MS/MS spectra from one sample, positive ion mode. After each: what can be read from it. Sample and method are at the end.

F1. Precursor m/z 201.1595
184.133	100	C10H18NO2+ (NH3 lost)
121.101	31	C9H13+ (CH8N2O2 lost)
139.112	22	C9H15O+ (CH6N2O lost)
138.128	15	C9H16N+ (CH5NO2 lost)
156.138	10	C9H18NO+ (CH3NO lost)
97.101	7	C7H13+ (C3H8N2O2 lost)
166.122	7	C10H16NO+ (H2O + NH3 lost)
81.070	6	C6H9+ (C4H12N2O2 lost)
100.076	5	C5H10NO+ (C5H11NO lost)
201.162	5	C10H21N2O2+ precursor
79.054	4	C6H7+ (C4H14N2O2 lost)
69.070	4	C5H9+ (C5H12N2O2 lost)
117.975	4
What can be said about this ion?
[M+H]+ of C10H20N2O2; best candidate, uncertain: decanediamide, NC(=O)CCCCCCCCC(N)=O. Likely class: Fatty Acyls. (p = 0.62). Elutes at 2.4 min.
Possible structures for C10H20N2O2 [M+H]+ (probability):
  decanediamide, NC(=O)CCCCCCCCC(N)=O (62%)
  2-methylnonanediamide, CC(CCCCCCC(N)=O)C(N)=O (3%)
  other (35%)

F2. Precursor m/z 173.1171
67.055	100	C5H7+ (C4H10O3 lost)
109.101	100	C8H13+ (CH2O2 + H2O lost)
150.014	78
122.019	44
110.105	35
173.117	16	C9H17O3+ precursor
99.003	10
81.070	9	C6H9+ (C3H8O3 lost)
132.002	8
149.977	8
85.064	7	C5H9O+ (C4H8O2 lost)
68.058	7
53.892	5
59.931	5
What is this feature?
Likely formula C9H16O3 ([M+H]+, ion C9H17O3+). A better scan would help confirm this. (p = 0.88). Elutes at 2.6 min.

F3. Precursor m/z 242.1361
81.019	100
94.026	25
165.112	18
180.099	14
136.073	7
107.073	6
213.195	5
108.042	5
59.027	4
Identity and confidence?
Fragments with one fitting formula: 165.112 C7H17O4+. Candidate ion formulas, none certain: C10H21NNaO4+ 0.19. Elutes at 3.0 min.

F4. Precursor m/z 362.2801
362.280	100	C21H36N3O2+ precursor
345.254	65	C21H33N2O2+ (NH3 lost)
327.242	18	C21H31N2O+ (H2O + NH3 lost)
328.229	6
198.947	6
182.052	5
224.908	5
205.226	5
Best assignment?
Best ion formula, uncertain: C21H36N3O2+. (p = 0.88). Elutes at 3.3 min.

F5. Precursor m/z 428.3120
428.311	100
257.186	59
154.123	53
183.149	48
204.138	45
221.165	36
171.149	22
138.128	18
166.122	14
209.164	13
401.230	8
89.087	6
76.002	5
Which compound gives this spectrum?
Candidate ion formulas, none certain: C22H42N3O5+ 0.62. Top candidate: [M+H]+ of C22H41N3O5. Under C22H42N3O5+: fragment formulas: 257.186 C13H25N2O3+, 221.165 C13H21N2O+, 209.164 C12H21N2O+, 204.138 C13H18NO+, 183.149 C10H19N2O+, 171.149 C9H19N2O+, 166.122 C10H16NO+, 154.123 C9H16NO+, 138.128 C9H16N+, 76.002 CH2NO3+. Elutes at 3.6 min.

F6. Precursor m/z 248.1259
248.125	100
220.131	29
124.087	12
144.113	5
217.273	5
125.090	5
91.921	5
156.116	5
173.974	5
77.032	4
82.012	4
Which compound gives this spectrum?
Mass differences fit CO to 220.131. Fragments with one fitting formula: 144.113 C6H14N3O+, 124.087 C6H10N3+. Elutes at 3.7 min.

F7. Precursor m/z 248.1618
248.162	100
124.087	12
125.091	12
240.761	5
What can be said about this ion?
Composition C13H23NNaO2+; not identified further. This ion alone may not settle the call. Elutes at 4.5 min.

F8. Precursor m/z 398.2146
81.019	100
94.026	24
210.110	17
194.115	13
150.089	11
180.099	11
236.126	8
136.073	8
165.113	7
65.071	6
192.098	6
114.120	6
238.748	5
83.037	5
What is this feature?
Fragments with one fitting formula: 165.113 C8H13N4+. Candidate ion formulas, none certain: C18H33NNaO7+ 0.47. Elutes at 6.3 min.

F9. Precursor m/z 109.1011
67.054	100	C5H7+ (C3H6 lost)
109.101	76	C8H13+ precursor
86.006	53
81.070	34	C6H9+ (C2H4 lost)
67.935	16
79.054	10	C6H7+ (C2H6 lost)
55.055	6	C4H7+ (C4H6 lost)
77.001	4
Which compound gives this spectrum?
Best ion formula, uncertain: C8H13+. Possibly formed in the source. (p = 0.63). Elutes at 6.7 min.

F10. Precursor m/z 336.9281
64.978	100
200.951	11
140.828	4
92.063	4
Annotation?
Reads as inorganic or metal-containing ion. (p = 0.65). Elutes at 7.9 min.

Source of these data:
Mass spectrometer: Q Exactive
Study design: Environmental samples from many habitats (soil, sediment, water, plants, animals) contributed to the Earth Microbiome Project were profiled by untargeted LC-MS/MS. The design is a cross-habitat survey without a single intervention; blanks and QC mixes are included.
Run type: blank
Method: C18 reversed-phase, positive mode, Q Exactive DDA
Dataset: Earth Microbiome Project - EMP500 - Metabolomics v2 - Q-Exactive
Keywords: Earth Microbiome Project, Sequencing, Soil, Sediment, Animal, Water
MassIVE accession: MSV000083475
